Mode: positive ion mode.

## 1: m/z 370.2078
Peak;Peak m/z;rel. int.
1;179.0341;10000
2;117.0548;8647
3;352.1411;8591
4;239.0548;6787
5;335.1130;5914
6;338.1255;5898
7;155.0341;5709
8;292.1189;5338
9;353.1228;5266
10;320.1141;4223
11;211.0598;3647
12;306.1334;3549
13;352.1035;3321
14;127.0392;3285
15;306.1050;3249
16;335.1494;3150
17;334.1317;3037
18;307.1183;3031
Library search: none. Formula: undetermined. Fragments with one fitting formula: 155.0341 C7H7O4+, 127.0392 C6H7O3+, 117.0548 C5H9O3+. Elutes at 3.9 min.

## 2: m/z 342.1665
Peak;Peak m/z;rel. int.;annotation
1;342.1658;10000;C15H24N3O6+ (precursor)
2;324.1533;6768;
3;282.1442;5337;C13H20N3O4+ (C2H4O2 lost)
4;84.0810;2808;C5H10N+
5;300.1552;2413;C13H22N3O5+ (C2H2O lost)
6;283.1292;2228;C13H19N2O5+ (C2H5NO lost)
7;117.0548;2220;C5H9O3+
8;307.1173;2213;
9;265.1192;2123;C13H17N2O4+ (C2H7NO2 lost)
10;325.1297;1902;
11;264.1320;1783;
12;251.1036;1733;C12H15N2O4+ (C3H9NO2 lost)
13;310.1297;1477;
14;83.0494;1420;C5H7O+
15;208.1449;1420;C11H18N3O+
16;182.1294;1387;C9H16N3O+
17;324.1086;1278;
18;261.1113;1226;C13H15N3O3+•
C15H24N3O6+; most likely C15H23N3O6 as [M+H]+. No structure assigned. Class: Carboxylic acids and derivatives. Estimated probability 0.93. Elutes at 4.1 min.

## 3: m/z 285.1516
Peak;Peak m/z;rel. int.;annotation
1;285.1520;10000;C15H25O3S+ (precursor)
2;119.0857;1429;C9H11+
3;225.1315;1121;C13H21OS+ (C2H4O2 lost)
4;240.0505;1101;
5;239.9843;850;
6;91.0544;630;C7H7+
7;211.1089;606;
8;137.0599;480;C8H9O2+
9;93.0701;446;C7H9+
10;97.0650;431;C6H9O+
11;221.1169;416;C13H17O3+ (C2H8S lost)
12;207.0651;407;
13;159.1173;391;C12H15+
14;184.0245;384;
15;179.0696;352;C10H11O3+
16;195.1380;346;C12H19O2+ (C3H6OS lost)
17;249.1117;345;
18;226.0350;341;
Tentative composition C15H25O3S+. This scan alone may not settle the call. Estimated probability 0.82. Elutes at 4.1 min.

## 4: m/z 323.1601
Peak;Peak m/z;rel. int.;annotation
1;323.1605;10000;C16H23N2O5+ (precursor)
2;291.1333;5630;C15H19N2O4+ (CH4O lost)
3;263.1392;2673;C14H19N2O3+ (C2H4O2 lost)
4;305.1484;1918;
5;273.1232;1719;C15H17N2O3+ (CH6O2 lost)
6;194.1178;1643;C11H16NO2+
7;305.1095;1021;
8;291.0977;991;
9;277.1105;660;
10;259.1000;628;
11;259.1339;495;
12;180.1022;487;C10H14NO2+
13;162.0413;485;
14;189.0898;463;
15;287.1297;462;
16;136.0621;443;
17;306.1335;433;C16H20NO5+ (NH3 lost)
18;203.1056;426;
Tentative composition C16H23N2O5+. Estimated probability 0.81. Elutes at 4.0 min.

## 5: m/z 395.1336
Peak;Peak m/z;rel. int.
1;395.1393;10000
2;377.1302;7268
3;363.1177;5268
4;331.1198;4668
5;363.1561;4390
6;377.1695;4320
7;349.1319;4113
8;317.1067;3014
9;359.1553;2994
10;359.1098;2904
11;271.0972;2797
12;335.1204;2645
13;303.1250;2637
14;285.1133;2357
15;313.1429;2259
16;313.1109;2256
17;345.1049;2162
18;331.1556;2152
Tentative composition C19H23O9+. Another ion of the same compound would help confirm this. Elutes at 3.9 min.

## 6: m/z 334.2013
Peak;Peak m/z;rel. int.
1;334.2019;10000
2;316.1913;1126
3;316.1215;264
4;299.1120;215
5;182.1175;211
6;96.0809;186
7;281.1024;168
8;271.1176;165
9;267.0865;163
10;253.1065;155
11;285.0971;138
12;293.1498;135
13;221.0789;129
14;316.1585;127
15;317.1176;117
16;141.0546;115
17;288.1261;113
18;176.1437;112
C19H28NO4+; most likely C19H27NO4 as [M+H]+. No structure assigned. Elutes at 4.0 min.

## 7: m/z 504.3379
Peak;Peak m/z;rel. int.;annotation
1;89.0599;10000;C4H9O2+
2;133.0860;8765;C6H13O3+
3;459.2804;3196;C20H43O11+ (C2H7N lost)
4;177.1124;3091;C8H17O4+
5;504.3369;1290;C22H50NO11+ (precursor)
6;87.0443;829;C4H7O2+
7;221.1384;477;C10H21O5+
8;283.1748;385;
9;415.2537;329;
10;178.0863;292;
11;327.2010;291;
12;131.0704;277;
13;239.1493;255;
14;175.0970;255;
15;447.3469;249;
16;371.2281;239;
17;107.0702;134;
18;103.0391;132;
[M+NH4]+ of C22H46O11; best candidate, uncertain: CCOCCOCCOCCOCCOCCOCCOCCOCCOCCOCCO. Class: Organooxygen compounds. Estimated probability 0.64. Elutes at 4.1 min.
Chance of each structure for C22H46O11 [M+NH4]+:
  CCOCCOCCOCCOCCOCCOCCOCCOCCOCCOCCO 64%
  OCCOCCOCCOCCOCCCCOCCOCCOCCOCCOCCO 3%
  none of these 33%

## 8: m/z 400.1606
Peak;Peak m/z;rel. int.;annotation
1;365.1236;10000;C18H21O8+ (H2O + NH3 lost)
2;400.1555;6400;
3;383.1310;5600;
4;347.1133;4756;C18H19O7+ (2 H2O + NH3 lost)
5;337.1296;4359;C17H21O7+ (CH5NO2 lost)
6;319.1173;4349;C17H19O6+ (CH7NO3 lost)
7;301.1069;4024;C17H17O5+ (CH9NO4 lost)
8;382.1485;3895;
9;259.0953;3569;
10;350.1255;3559;
11;347.1456;3488;
12;231.1020;3392;C14H15O3+
13;273.1120;3090;C16H17O4+
14;305.1021;3068;C16H17O6+ (C2H9NO3 lost)
15;322.1298;2705;C16H20NO6+ (C2H6O3 lost)
16;368.1331;2529;C17H22NO8+ (CH4O lost)
17;111.0443;2469;C6H7O2+
18;336.1112;2439;
Tentative composition C18H26NO9+. This scan alone may not settle the call. Estimated probability 0.85. Elutes at 4.0 min.

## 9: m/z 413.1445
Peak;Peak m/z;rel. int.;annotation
1;349.1324;10000;
2;331.1197;9781;
3;395.1341;8996;C19H23O9+ (H2O lost)
4;377.1229;7725;C19H21O8+ (2 H2O lost)
5;381.1252;6845;
6;201.0914;6611;C13H13O2+
7;303.1244;5864;
8;289.1085;5849;
9;271.0976;5494;C16H15O4+
10;359.1147;5355;
11;413.1494;5298;C19H25O10+ (precursor)
12;335.1200;5117;
13;313.1077;5019;C18H17O5+
14;215.1061;4792;C14H15O2+
15;229.0863;4562;C14H13O3+
16;317.1046;4487;
17;243.1014;4449;C15H15O3+
18;285.1127;4389;C17H17O4+
C19H25O10+; most likely C19H24O10 as [M+H]+. No structure assigned. Estimated probability 0.95. Elutes at 4.0 min.

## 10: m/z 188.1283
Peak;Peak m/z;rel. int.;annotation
1;170.1178;10000;C9H16NO2+ (H2O lost)
2;125.0962;3684;C8H13O+ (CH5NO2 lost)
3;107.0856;2883;C8H11+ (CH7NO3 lost)
4;135.0805;2329;C9H11O+ (2 H2O + NH3 lost)
5;97.1013;2261;C7H13+ (C2H5NO3 lost)
6;153.0912;2235;C9H13O2+ (H2O + NH3 lost)
7;142.1228;1782;C8H16NO+ (CH2O2 lost)
8;124.1122;1177;C8H14N+ (CH2O2 + H2O lost)
9;83.0857;978;C6H11+
10;152.1071;902;C9H14NO+ (2 H2O lost)
11;79.0545;712;C6H7+
12;111.0806;573;C7H11O+ (C2H7NO2 lost)
13;171.1019;536;C9H15O3+ (NH3 lost)
14;93.0700;491;C7H9+ (C2H9NO3 lost)
15;128.0706;383;
16;109.1013;267;
17;160.0758;229;
18;81.0700;221;
[M+H]+ of C9H17NO3; best candidate, uncertain: 9-amino-9-oxononanoic acid, NC(=O)CCCCCCCC(=O)O. Class: Fatty Acyls. Estimated probability 0.53. Elutes at 4.1 min.
Chance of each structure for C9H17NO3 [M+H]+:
  9-amino-9-oxononanoic acid, NC(=O)CCCCCCCC(=O)O 53%
  8-amino-7-oxononanoic acid, CC(N)C(=O)CCCCCC(=O)O 7%
  8-amino-2-methyl-8-oxooctanoic acid, CC(CCCCCC(N)=O)C(=O)O 5%
  none of these 35%

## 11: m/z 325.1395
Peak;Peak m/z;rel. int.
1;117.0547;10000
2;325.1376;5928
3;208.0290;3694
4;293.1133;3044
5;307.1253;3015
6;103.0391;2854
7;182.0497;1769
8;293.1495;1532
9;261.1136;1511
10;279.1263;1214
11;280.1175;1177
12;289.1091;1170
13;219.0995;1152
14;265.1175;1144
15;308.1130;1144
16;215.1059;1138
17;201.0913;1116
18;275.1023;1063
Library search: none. Formula: undetermined. Precursor loses NH3 to 308.1130, CH4O to 293.1133, CH3NO to 280.1175, C2H4O2 to 265.1175. Fragments with one fitting formula: 117.0547 C5H9O3+, 103.0391 C4H7O3+. Elutes at 3.9 min.

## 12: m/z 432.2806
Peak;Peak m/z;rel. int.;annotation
1;89.0599;10000;C4H9O2+ (piece *CCOCCO)
2;133.0861;7188;C6H13O3+ (piece *CCOCCOCCO)
3;415.2541;2396;C18H39O10+ (NH3 lost)
4;177.1124;2148;C8H17O4+ (piece *CCOCCOCCOCCO)
5;87.0443;547;C4H7O2+
6;221.1388;353;
7;327.2012;260;
8;131.0705;255;
9;371.2283;225;
10;283.1748;208;
11;107.0704;147;
12;397.1039;140;
13;239.1487;130;
14;379.1427;129;
15;397.1588;124;
16;351.1076;122;
Likely Nonaethylene glycol, OCCOCCOCCOCCOCCOCCOCCOCCOCCO (C18H38O10, [M+NH4]+). Class: Organooxygen compounds. Estimated probability 0.88. Elutes at 3.9 min.
Chance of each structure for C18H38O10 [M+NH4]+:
  Nonaethylene glycol, OCCOCCOCCOCCOCCOCCOCCOCCOCCO 88%
  none of these 12%

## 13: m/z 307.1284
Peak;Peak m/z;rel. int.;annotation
1;307.1281;10000;C15H19N2O5+ (precursor)
2;275.1390;3497;
3;289.1163;2422;
4;275.1027;2358;C14H15N2O4+ (CH4O lost)
5;289.1532;2352;
6;231.1497;2233;
7;205.0983;1923;C11H13N2O2+
8;247.1070;1857;C13H15N2O3+ (C2H4O2 lost)
9;261.1216;1777;
10;257.1290;850;
11;247.1454;815;
12;215.1046;800;
13;201.0900;764;
14;173.0961;744;C12H13O+
15;230.0820;700;C13H12NO3+ (C2H7NO2 lost)
16;262.1076;627;C14H16NO4+ (CH3NO lost)
17;159.0806;604;C11H11O+
18;136.0759;598;C8H10NO+
Tentative composition C15H19N2O5+. This scan alone may not settle the call. Estimated probability 0.69. Elutes at 3.9 min.

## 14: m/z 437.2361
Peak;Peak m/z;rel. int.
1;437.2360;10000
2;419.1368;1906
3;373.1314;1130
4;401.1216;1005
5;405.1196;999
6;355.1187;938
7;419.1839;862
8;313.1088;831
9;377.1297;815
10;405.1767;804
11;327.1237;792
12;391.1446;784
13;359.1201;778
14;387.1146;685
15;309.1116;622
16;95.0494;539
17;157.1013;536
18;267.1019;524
Composition C18H38NaO10+; not identified further. Another ion of the same compound would help confirm this. Elutes at 3.9 min.

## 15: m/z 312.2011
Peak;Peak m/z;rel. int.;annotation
1;87.0443;10000;C4H7O2+
2;175.0968;2472;
3;312.2033;1022;C13H30NO7+ (precursor)
4;131.0705;740;C6H11O3+
5;263.1491;708;C12H23O6+ (CH7NO lost)
6;294.0975;642;
7;89.0599;542;C4H9O2+
8;280.1757;432;C12H26NO6+ (CH4O lost)
9;280.0820;381;
10;294.1341;381;
11;157.0864;299;
12;280.1194;277;
13;262.0716;252;
14;248.0553;228;
15;220.0970;211;
16;234.1118;201;
17;266.1029;196;
18;234.0761;195;
C13H30NO7+; most likely C13H26O7 as [M+NH4]+. No structure assigned. This scan alone may not settle the call. Estimated probability 0.89. Elutes at 4.0 min.

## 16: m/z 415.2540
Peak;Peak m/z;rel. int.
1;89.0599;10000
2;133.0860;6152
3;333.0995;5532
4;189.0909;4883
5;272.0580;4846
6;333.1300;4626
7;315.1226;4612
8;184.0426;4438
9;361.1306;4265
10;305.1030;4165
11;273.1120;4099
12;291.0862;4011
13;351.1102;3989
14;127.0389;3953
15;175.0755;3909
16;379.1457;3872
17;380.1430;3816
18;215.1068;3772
[M+H]+ of C18H38O10; best candidate, uncertain: Nonaethylene glycol, OCCOCCOCCOCCOCCOCCOCCOCCOCCO. Some main peaks are unassigned, so the spectrum may be mixed. Elutes at 3.9 min.

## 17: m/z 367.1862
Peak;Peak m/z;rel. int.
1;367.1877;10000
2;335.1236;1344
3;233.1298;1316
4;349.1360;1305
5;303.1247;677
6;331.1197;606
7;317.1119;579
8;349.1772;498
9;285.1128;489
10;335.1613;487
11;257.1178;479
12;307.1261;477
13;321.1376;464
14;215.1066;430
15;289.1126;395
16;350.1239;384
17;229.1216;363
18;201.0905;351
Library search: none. Formula: undetermined. Precursor loses CH4O to 335.1613. Elutes at 3.9 min.

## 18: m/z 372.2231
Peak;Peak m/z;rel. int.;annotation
1;117.0547;10000;C5H9O3+
2;89.0599;3130;C4H9O2+ (piece *CCOCCO)
3;133.0860;2413;C6H13O3+ (piece *CCOCCOCCO)
4;355.1968;1481;C15H31O9+ (NH3 lost)
5;161.0811;1044;C7H13O4+
6;177.1123;571;C8H17O4+ (piece *CCOCCOCCOCCO)
7;87.0443;333;
8;103.0391;307;
9;337.1287;245;
10;103.0754;226;
11;319.1181;166;
12;249.1340;152;
13;131.0703;138;
14;294.0978;137;
15;311.1701;114;
16;355.1422;114;
17;291.1230;113;
18;273.1125;109;
Likely COC(=O)COCCOCCOCCOCCOCCOCCO (C15H30O9, [M+NH4]+). Class: Carboxylic acids and derivatives. Estimated probability 0.73. Elutes at 4.1 min.
Chance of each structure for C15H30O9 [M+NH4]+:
  COC(=O)COCCOCCOCCOCCOCCOCCO 73%
  O=C(O)CCOCCOCCOCCOCCOCCOCCO 5%
  none of these 22%

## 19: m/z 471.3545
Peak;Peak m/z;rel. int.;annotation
1;471.3546;10000;C24H47N4O5+ (precursor)
2;114.0915;2039;C6H12NO+ (piece *C(=O)CCCCCN)
3;228.1598;1663;C12H22NO3+ (piece *CCCCCC(=O)NCCCCCC(=O)O)
4;358.2706;1394;C18H36N3O4+ (piece *NCCCCCC(=O)NCCCCCC(=O)NCCCCCC(=O)O)
5;227.1757;989;C12H23N2O2+ (piece *C(=O)CCCCCNC(=O)CCCCCN)
6;245.1862;935;C12H25N2O3+ (piece *NCCCCCC(=O)NCCCCCC(=O)O)
7;209.1652;829;C12H21N2O+
8;341.2440;699;C18H33N2O4+ (piece *CCCCCC(=O)NCCCCCC(=O)NCCCCCC(=O)O)
9;453.3436;696;C24H45N4O4+ (H2O lost)
10;322.2491;555;C18H32N3O2+
11;96.0809;528;C6H10N+
12;340.2598;507;C18H34N3O3+ (piece *C(=O)CCCCCNC(=O)CCCCCNC(=O)CCCCCN)
13;454.3287;354;C24H44N3O5+ (NH3 lost)
14;132.1020;238;C6H14NO2+ (piece *NCCCCCC(=O)O)
15;113.1074;185;C6H13N2+
16;210.1487;154;C12H20NO2+
17;226.1916;138;C12H24N3O+
18;447.3469;100;
Likely NCCCCCC(=O)NCCCCCC(=O)NCCCCCC(=O)NCCCCCC(=O)O (C24H46N4O5, [M+H]+). Class: Fatty Acyls. Estimated probability 0.77. Elutes at 4.0 min.
Chance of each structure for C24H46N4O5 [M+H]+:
  NCCCCCC(=O)NCCCCCC(=O)NCCCCCC(=O)NCCCCCC(=O)O 77%
  none of these 23%

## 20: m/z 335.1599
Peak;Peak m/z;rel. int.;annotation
1;335.1599;10000;C17H23N2O5+ (precursor)
2;303.1333;7368;C16H19N2O4+ (CH4O lost)
3;317.1111;1555;
4;88.0759;1531;C4H10NO+
5;317.1468;1396;
6;271.1055;991;
7;303.0975;929;
8;229.0967;841;C13H13N2O2+
9;275.1378;722;
10;289.1121;640;
11;275.1004;493;
12;286.1068;456;C16H16NO4+ (CH7NO lost)
13;257.0906;409;
14;243.1120;378;C14H15N2O2+ (C3H8O3 lost)
15;285.1218;352;
16;271.1343;351;
17;261.1179;347;
18;289.1481;339;
Tentative composition C17H23N2O5+. Another ion of the same compound would help confirm this. Estimated probability 0.88. Elutes at 3.9 min.

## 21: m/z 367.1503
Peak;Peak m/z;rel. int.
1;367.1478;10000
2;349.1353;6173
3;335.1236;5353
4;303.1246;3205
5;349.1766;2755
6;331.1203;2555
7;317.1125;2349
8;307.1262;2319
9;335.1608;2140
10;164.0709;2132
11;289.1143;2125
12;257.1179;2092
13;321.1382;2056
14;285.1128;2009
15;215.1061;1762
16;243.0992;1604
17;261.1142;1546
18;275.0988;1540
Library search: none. Formula: undetermined. Precursor loses CH4O to 335.1236, C8H13NO5 to 164.0709. Elutes at 3.9 min.

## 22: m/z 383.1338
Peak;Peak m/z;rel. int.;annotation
1;383.1375;10000;C18H23O9+ (precursor)
2;319.1197;7988;
3;365.1277;7899;
4;351.1175;6972;
5;301.1074;5882;C17H17O5+ (CH6O4 lost)
6;337.1292;5735;C17H21O7+ (CH2O2 lost)
7;273.1131;4800;C16H17O4+
8;347.1139;4592;C18H19O7+ (2 H2O lost)
9;305.1052;4544;
10;365.1675;4523;
11;351.1573;4360;
12;259.0953;4013;
13;231.1012;3936;C14H15O3+
14;347.1508;3649;
15;323.1180;3605;
16;245.1160;3460;
17;189.0910;3428;C12H13O2+
18;255.1018;3304;C16H15O3+
C18H23O9+; most likely C18H22O9 as [M+H]+. No structure assigned. Estimated probability 0.87. Elutes at 4.0 min.

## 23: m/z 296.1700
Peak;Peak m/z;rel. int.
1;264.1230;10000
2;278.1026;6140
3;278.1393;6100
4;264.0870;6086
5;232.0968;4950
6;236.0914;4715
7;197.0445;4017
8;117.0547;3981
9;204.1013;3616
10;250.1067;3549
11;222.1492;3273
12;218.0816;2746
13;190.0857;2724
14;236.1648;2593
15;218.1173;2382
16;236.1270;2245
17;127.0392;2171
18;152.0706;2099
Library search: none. Formula: undetermined. Fragments with one fitting formula: 117.0547 C5H9O3+. Elutes at 4.0 min.

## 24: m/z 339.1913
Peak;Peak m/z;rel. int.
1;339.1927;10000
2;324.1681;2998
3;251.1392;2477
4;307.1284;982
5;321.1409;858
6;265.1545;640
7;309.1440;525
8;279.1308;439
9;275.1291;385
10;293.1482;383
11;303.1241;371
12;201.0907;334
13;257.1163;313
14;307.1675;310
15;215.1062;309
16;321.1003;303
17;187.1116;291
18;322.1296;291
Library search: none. Formula: undetermined. Elutes at 4.2 min.

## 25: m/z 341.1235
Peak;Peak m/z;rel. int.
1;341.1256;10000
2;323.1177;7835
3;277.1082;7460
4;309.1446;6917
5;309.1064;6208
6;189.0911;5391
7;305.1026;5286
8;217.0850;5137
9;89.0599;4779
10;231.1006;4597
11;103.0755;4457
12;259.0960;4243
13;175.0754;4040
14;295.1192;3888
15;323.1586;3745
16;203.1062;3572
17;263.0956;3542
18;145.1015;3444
Tentative composition C16H21O8+. Elutes at 4.0 min.

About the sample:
Source given for the study: environmental samples
Instrument: Q-Exactive
Preparation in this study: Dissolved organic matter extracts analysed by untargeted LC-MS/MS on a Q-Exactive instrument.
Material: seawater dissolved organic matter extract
Method: Q-Exactive LC-MS/MS
Project: DOM Scripps Pier - 02162016
